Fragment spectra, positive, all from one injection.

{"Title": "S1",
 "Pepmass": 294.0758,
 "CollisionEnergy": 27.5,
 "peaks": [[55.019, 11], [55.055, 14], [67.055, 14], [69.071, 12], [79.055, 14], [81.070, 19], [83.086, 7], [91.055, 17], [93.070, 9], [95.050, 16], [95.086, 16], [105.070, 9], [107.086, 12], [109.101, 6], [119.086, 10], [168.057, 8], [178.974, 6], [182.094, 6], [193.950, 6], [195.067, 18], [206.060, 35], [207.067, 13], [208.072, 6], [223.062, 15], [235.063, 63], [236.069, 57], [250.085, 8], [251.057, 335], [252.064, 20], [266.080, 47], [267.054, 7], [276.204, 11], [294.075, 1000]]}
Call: Ion C17H12NO4+, likely [M+H]+ of C17H11NO4; structure open.

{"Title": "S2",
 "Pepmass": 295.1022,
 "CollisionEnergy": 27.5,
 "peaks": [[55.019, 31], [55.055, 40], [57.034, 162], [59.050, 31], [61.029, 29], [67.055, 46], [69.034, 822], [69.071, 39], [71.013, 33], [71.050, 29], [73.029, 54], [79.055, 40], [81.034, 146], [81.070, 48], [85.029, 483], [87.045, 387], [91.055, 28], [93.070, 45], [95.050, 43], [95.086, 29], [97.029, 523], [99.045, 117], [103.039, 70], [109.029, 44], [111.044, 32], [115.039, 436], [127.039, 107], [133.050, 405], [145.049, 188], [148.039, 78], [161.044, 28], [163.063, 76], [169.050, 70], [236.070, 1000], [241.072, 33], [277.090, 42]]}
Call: Peaks explained: 115.039 C5H7O3+, 97.029 C5H5O2+, 85.029 C4H5O2+, 69.034 C4H5O+. Composition C11H19O9+; not identified further.

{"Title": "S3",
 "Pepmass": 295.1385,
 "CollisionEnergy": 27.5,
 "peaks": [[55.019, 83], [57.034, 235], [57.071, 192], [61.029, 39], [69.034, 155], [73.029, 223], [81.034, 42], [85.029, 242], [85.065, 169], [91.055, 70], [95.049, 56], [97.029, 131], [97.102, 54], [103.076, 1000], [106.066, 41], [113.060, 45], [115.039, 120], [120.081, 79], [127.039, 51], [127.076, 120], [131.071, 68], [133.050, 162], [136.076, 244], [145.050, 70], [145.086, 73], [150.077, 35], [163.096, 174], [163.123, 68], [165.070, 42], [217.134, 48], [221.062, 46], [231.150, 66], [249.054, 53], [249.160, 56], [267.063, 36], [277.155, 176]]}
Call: Main product ions: 103.076 C5H11O2+, 85.029 C4H5O2+, 57.034 C3H5O+. Best ion formula, uncertain: C12H23O8+.
Ranked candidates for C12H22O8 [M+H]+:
CC1COC(OC2CC(CO)OC(O)C2O)C(O)C1O 0.07
CC1OC(C)C(OC2OCC(O)C(O)C2O)C(O)C1O 0.04
COC1CC(O)C(OC2OCC(O)C(O)C2O)C(C)O1 (in silico) 0.04
not listed 0.85

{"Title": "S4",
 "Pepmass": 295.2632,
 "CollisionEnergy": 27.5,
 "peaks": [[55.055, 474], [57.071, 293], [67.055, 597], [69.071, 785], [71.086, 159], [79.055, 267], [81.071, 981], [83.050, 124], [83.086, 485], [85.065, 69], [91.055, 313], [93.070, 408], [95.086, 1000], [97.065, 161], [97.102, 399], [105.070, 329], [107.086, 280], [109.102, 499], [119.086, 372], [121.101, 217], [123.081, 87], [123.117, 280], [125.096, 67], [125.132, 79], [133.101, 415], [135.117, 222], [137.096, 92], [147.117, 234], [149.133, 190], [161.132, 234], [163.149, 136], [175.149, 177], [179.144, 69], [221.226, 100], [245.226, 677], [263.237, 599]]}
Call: Fragments: 245.226 C18H29+, 95.086 C7H11+, 81.071 C6H9+, 69.071 C5H9+. A weak lead: FA 18:1;O methyl ester, C19H36O3, [M+H-H2O]+.

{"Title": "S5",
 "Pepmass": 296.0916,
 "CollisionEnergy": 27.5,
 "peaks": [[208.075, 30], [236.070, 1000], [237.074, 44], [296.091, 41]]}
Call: Ion C17H14NO4+, likely [M+H]+ of C17H13NO4; structure open.
Ranked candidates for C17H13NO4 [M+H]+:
3-(1,3-dioxoisoindol-2-yl)-3-phenylpropanoic acid, O=C(O)CC(c1ccccc1)N1C(=O)c2ccccc2C1=O 0.14
not listed 0.86

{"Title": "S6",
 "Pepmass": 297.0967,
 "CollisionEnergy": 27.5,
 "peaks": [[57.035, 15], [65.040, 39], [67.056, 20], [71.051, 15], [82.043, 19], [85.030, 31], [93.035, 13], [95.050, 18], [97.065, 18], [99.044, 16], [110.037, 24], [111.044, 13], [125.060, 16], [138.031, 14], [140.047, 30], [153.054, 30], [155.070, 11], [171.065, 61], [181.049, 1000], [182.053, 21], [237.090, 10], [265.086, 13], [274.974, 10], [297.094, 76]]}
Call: Assigned ions: 181.049 C9H9O4+, 171.065 C8H11O4+. Best ion formula, uncertain: C14H17O7+.

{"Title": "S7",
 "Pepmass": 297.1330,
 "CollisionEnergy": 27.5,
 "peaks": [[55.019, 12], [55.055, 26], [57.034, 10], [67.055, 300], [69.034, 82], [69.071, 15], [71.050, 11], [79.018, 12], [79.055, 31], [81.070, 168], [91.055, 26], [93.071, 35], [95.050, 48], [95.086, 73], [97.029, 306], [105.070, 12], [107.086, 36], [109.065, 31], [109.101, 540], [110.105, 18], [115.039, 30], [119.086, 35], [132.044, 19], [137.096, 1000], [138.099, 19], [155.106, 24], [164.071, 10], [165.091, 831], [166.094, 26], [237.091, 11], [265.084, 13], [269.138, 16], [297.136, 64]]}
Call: Main product ions: 165.091 C10H13O2+, 137.096 C9H13O+. Ion C15H21O6+, likely [M+H]+ of C15H20O6; structure open.

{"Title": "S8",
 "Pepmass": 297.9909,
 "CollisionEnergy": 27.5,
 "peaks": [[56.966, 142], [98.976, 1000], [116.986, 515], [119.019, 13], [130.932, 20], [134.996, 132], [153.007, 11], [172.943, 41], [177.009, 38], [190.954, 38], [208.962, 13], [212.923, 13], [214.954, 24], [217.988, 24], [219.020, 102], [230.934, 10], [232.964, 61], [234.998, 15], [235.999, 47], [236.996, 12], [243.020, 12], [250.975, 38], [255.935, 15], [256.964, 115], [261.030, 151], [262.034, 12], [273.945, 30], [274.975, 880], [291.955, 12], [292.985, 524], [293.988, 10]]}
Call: Likely inorganic or metal-containing ion.

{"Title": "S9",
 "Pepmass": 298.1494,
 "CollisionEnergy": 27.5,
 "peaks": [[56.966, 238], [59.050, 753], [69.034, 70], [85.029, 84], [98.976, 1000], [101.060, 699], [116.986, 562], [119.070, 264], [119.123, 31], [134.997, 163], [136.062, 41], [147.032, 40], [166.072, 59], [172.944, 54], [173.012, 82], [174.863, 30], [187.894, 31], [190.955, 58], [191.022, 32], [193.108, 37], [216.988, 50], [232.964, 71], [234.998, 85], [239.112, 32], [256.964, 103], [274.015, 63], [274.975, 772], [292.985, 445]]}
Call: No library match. Formula: undetermined. Fragments with one fitting formula: 119.070 C5H11O3+, 101.060 C5H9O2+, 85.029 C4H5O2+, 69.034 C4H5O+, 59.050 C3H7O+.

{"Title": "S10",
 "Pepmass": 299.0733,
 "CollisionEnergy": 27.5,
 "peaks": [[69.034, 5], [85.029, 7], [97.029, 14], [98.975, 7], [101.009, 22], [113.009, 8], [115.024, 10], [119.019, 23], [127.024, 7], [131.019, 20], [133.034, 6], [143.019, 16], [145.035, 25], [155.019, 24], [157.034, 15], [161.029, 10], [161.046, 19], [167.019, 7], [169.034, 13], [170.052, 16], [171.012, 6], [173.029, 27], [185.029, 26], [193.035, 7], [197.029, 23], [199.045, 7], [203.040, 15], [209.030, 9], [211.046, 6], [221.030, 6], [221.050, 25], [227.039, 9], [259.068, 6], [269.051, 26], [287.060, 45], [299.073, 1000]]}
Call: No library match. Formula: undetermined. Fragments with one fitting formula: 97.029 C5H5O2+, 85.029 C4H5O2+, 69.034 C4H5O+.

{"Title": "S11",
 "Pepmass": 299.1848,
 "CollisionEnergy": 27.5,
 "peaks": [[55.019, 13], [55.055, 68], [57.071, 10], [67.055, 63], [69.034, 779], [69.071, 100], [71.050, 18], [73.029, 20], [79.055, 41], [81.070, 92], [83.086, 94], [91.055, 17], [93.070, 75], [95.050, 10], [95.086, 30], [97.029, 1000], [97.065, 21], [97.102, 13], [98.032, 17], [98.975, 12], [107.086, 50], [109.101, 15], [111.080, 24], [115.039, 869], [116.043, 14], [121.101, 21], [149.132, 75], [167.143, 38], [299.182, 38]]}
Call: Best ion formula, uncertain: C16H27O5+. The call may need more than this one scan.

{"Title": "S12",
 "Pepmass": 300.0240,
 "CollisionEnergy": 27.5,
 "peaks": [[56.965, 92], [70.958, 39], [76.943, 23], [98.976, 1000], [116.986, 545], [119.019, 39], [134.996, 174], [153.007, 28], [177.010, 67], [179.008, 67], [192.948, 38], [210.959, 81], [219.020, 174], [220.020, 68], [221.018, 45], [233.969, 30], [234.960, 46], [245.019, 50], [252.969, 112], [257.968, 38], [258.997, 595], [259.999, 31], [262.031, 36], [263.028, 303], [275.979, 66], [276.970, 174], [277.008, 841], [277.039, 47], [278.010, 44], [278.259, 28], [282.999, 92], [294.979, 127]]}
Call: Likely calcium adduct ion: CaC6H14NO10+.

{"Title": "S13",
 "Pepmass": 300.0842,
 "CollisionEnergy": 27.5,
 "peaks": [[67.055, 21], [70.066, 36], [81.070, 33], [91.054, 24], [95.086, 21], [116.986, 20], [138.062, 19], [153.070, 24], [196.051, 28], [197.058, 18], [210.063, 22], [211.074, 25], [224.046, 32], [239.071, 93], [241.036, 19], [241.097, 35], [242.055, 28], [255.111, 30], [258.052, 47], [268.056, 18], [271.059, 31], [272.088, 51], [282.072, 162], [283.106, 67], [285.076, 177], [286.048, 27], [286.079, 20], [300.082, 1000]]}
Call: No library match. Formula: undetermined. Fragments with one fitting formula: 95.086 C7H11+, 91.054 C7H7+, 81.070 C6H9+, 70.066 C4H8N+, 67.055 C5H7+. Often a marker: 70.066 (proline immonium); isomers are possible.

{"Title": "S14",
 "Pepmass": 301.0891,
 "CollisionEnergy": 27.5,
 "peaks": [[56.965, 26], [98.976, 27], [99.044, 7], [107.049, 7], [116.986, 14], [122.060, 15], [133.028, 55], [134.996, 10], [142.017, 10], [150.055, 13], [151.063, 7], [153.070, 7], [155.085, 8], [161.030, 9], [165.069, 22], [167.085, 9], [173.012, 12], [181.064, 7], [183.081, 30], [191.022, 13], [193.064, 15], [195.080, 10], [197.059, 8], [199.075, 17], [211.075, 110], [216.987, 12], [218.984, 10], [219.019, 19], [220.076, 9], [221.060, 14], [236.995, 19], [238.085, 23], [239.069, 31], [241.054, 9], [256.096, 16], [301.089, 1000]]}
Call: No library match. Formula candidates: C17H17O3S+ (37% of fragment height). Fragments with one fitting formula: 155.085 C12H11+, 107.049 C7H7O+, 99.044 C5H7O2+.

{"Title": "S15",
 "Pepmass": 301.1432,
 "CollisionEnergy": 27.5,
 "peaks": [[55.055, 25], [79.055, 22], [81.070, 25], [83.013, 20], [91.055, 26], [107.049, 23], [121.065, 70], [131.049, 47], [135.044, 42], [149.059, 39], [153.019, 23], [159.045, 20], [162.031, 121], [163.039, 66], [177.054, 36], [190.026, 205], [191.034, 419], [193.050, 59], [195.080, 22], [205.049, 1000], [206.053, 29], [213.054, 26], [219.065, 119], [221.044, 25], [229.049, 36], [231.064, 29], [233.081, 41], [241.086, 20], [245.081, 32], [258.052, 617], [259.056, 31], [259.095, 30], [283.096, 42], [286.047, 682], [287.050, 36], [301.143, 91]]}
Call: Fragment formulas: 205.049 C11H9O4+, 191.034 C10H7O4+. Ion C18H21O4+, likely [M+H]+ of C18H20O4; structure open.

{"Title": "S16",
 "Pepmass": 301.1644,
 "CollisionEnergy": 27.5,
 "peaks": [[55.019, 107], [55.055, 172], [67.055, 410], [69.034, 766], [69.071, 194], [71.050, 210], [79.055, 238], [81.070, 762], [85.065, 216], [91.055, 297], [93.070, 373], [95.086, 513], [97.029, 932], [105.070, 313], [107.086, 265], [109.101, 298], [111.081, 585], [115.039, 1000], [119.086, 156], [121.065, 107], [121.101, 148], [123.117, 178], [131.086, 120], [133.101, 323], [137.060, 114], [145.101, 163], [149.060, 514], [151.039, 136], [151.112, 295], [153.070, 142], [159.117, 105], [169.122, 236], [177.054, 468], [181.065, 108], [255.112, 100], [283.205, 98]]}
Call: Best ion formula, uncertain: C15H25O6+. The call may need more than this one scan.
Ranked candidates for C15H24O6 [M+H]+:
bis(oxiran-2-ylmethyl) nonanedioate, O=C(CCCCCCCC(=O)OCC1CO1)OCC1CO1 0.22
not listed 0.78

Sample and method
Source given for the study: Clematis chinensis
Instrument: Q Exactive
Study: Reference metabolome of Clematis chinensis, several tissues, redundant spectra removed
